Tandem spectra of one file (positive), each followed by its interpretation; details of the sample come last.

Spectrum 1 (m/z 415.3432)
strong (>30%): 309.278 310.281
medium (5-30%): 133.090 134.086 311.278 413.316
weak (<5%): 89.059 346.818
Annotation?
Tentatively 2-[2-(2-hydroxyethoxy)ethoxy]ethyl (Z)-octadec-9-enoate, CCCCCCCCC=CCCCCCCCC(=O)OCCOCCOCCO or a related isomer (C24H46O5, [M+H]+). Likely class: Fatty Acyls. Estimated probability 0.51. RT 468 s.
Assigned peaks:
- 309.278 = C20H37O2+
Chance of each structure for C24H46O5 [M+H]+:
- 0.51 2-[2-(2-hydroxyethoxy)ethoxy]ethyl (Z)-octadec-9-enoate, CCCCCCCCC=CCCCCCCCC(=O)OCCOCCOCCO
- 0.49 not listed

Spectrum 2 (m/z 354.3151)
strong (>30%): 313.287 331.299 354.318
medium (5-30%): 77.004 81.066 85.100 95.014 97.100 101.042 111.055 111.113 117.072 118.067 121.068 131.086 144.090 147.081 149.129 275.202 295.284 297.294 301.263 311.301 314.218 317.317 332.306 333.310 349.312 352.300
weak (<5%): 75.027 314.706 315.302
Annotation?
Small ions: 131.086 C10H11+, 111.055 C5H7N2O+. No confident formula. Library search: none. RT 470 s.

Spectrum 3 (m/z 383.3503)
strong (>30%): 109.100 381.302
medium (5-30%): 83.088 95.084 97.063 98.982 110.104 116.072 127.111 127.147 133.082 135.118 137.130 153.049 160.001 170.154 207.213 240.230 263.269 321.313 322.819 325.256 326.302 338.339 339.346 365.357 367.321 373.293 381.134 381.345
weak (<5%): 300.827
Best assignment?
The ion is C24H47O3+. This scan alone may not settle the call. RT 471 s.

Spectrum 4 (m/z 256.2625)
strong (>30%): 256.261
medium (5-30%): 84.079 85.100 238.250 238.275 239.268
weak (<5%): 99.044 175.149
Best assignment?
Tentative composition C16H34NO+. RT 472 s.

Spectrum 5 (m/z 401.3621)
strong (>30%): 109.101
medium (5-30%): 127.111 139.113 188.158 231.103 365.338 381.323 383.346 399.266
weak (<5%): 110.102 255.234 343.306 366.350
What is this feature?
Tentative composition C24H49O4+. Another ion of the same compound would help confirm this. Estimated probability 0.90. RT 474 s.
Assigned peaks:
- 127.111 = C8H15O+
- 109.101 = C8H13+

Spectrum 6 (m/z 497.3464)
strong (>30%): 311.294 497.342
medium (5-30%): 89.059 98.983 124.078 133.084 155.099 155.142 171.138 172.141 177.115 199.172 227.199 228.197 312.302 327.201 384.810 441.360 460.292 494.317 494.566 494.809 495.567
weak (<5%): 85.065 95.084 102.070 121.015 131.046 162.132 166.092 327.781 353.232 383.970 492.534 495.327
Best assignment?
Tentative composition C26H50NaO7+. Estimated probability 0.57. RT 475 s.
Assigned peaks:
- 497.342 = C26H50NaO7+ precursor
- 311.294 = C20H39O2+
- 227.199 = C14H27O2+
- 171.138 = C10H19O2+
- 155.142 = C10H19O+
- 85.065 = C5H9O+

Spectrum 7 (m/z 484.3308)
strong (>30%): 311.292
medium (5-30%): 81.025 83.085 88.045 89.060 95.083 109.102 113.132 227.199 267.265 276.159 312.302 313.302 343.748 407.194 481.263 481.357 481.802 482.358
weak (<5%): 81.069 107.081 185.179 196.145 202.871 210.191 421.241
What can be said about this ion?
Small ions: 113.132 C8H17+, 109.102 C8H13+, 89.060 C4H9O2+, 83.085 C6H11+. No confident formula. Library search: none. RT 477 s.

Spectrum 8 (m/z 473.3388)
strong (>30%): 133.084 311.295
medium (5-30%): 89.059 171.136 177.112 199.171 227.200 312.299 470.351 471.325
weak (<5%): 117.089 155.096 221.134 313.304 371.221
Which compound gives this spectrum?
Tentatively Phylloquinone, CC(=CCC1=C(C)C(=O)c2ccccc2C1=O)CCCC(C)CCCC(C)CCCC(C)C or a related isomer (C31H46O2, [M+Na]+). This scan alone may not settle the call. Estimated probability 0.54. RT 477 s.
Assigned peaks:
- 311.295 = C20H39O2+
- 227.200 = C14H27O2+
Chance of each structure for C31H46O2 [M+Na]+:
- 0.54 Phylloquinone, CC(=CCC1=C(C)C(=O)c2ccccc2C1=O)CCCC(C)CCCC(C)CCCC(C)C
- 0.04 Cc1c2c(c3ccccc3c1O)OC(C)(CCCC(C)CCCC(C)CCCC(C)C)C=C2
- 0.42 not listed

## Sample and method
Species: Homo sapiens
Acquired on: maXis impact HD
Extract: 90% ethanol-water
Material: stool (fecal swab)
Method: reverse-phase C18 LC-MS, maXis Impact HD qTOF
Title: American Gut Phase 1 - Metabolomics
Accession: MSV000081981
